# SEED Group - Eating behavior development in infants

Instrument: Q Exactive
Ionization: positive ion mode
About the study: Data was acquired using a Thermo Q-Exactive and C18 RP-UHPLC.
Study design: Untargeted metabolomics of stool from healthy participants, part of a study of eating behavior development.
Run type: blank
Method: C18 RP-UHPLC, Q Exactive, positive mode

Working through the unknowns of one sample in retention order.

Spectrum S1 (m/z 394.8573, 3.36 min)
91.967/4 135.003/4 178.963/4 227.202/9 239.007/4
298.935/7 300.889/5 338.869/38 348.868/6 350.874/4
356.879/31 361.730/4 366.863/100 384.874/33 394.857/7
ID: Reads as inorganic or metal-containing ion.

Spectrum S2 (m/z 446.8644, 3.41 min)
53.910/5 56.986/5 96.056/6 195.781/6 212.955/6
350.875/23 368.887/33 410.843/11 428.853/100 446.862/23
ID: Reads as inorganic or metal-containing ion.

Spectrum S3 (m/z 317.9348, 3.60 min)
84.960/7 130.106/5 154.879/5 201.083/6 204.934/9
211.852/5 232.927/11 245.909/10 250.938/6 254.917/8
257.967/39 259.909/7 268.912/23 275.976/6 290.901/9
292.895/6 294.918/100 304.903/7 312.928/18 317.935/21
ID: Reads as inorganic or metal-containing ion.

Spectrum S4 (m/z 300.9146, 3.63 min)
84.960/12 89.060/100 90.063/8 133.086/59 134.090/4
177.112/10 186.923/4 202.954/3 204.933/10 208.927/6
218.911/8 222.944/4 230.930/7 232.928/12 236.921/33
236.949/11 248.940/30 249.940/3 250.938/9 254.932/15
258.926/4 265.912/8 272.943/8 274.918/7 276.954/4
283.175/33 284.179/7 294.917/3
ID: Reads as inorganic or metal-containing ion.

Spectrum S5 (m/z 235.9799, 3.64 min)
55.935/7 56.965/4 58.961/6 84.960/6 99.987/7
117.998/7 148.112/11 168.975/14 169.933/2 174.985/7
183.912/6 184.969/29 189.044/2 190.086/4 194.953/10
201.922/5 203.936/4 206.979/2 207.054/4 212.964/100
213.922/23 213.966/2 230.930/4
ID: Reads as inorganic or metal-containing ion.

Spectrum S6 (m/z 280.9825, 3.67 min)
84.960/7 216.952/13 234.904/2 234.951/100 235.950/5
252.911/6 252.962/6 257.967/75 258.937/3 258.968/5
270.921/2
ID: Reads as inorganic or metal-containing ion.

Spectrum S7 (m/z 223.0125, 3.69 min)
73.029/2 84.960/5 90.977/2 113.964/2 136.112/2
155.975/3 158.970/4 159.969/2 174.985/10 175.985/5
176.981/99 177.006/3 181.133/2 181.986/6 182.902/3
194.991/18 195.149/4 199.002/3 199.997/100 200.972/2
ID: Reads as metal adduct ion.

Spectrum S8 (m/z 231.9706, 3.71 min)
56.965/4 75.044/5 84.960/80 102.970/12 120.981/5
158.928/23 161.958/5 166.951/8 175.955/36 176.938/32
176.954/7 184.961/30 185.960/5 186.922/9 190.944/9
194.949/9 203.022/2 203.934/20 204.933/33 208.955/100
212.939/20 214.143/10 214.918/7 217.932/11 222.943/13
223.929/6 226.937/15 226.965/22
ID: Reads as inorganic or metal-containing ion.

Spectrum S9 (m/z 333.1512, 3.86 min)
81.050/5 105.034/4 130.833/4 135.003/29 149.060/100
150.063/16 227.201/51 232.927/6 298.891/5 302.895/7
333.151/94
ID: Tentatively Diethylene glycol dibenzoate, O=C(OCCOCCOC(=O)c1ccccc1)c1ccccc1 (C18H18O5, [M+NH4]+). What was isolated is the M+1 isotope of that ion.

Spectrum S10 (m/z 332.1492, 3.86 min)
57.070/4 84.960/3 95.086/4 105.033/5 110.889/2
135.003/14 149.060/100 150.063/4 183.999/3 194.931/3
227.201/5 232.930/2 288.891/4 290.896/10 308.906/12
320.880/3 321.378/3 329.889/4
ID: [M+NH4]+ of C18H18O5; probably Diethylene glycol dibenzoate, O=C(OCCOCCOC(=O)c1ccccc1)c1ccccc1 or a near isomer.
Structure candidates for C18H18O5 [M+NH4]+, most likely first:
  Diethylene glycol dibenzoate, O=C(OCCOCCOC(=O)c1ccccc1)c1ccccc1 (39%)
  other (61%)
Fragment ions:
  149.060 C9H9O2+
  105.033 C7H5O+
  95.086 C7H11+

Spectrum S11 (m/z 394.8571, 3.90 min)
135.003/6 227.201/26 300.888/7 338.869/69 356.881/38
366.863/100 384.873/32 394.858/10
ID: Reads as inorganic or metal-containing ion.

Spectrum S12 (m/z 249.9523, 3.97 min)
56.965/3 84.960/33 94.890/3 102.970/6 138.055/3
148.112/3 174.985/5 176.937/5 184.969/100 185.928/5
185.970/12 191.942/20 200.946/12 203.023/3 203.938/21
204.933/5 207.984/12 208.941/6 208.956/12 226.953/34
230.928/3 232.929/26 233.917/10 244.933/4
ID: Reads as inorganic or metal-containing ion.

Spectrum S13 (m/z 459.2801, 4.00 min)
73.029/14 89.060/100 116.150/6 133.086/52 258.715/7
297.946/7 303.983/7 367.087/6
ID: [M+H]+ of C20H42O11, probably decaethylene glycol, OCCOCCOCCOCCOCCOCCOCCOCCOCCOCCO.
Structure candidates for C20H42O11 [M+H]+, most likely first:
  decaethylene glycol, OCCOCCOCCOCCOCCOCCOCCOCCOCCOCCO (89%)
  other (11%)
Fragment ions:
  133.086 C6H13O3+ (*CCOCCOCCO)
  89.060 C4H9O2+ (*CCOCCO)
  73.029 C3H5O2+

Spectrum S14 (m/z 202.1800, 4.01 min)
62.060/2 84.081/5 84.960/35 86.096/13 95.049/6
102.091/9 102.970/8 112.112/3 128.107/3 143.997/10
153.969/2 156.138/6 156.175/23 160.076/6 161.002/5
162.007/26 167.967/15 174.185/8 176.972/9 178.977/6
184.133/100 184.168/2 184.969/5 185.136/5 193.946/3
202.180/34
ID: Likely formula C11H23NO2 ([M+H]+, ion C11H24NO2+). Some main peaks are unassigned, so the spectrum may be mixed.

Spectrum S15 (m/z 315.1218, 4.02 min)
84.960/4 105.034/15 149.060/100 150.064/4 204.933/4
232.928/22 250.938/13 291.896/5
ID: Best ion formula, uncertain: C18H19O5+. This ion alone may not settle the call.
Fragment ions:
  149.060 C9H9O2+
  105.034 C7H5O+
